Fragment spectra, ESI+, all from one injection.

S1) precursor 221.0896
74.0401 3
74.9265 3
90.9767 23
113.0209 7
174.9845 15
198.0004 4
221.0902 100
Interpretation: The ion is C9H14N2NaO3+. This ion alone may not settle the call. RT = 289 s

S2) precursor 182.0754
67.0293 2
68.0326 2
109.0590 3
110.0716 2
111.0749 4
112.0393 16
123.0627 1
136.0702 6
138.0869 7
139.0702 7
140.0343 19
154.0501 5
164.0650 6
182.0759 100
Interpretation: The ion is C7H9N4O2+. The selected precursor is its M+1 isotope peak. RT = 311 s

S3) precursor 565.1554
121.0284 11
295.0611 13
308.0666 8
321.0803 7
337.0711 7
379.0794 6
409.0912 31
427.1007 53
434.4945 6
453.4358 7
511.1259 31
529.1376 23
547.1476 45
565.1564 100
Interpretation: The ion is C26H29O14+. A better scan would help confirm this. RT = 571 s

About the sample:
Organism or sample type: Camellia sinensis
Mass spectrometer: Thermo Q-Exactive Focus
Material: dark tea leaves
Project: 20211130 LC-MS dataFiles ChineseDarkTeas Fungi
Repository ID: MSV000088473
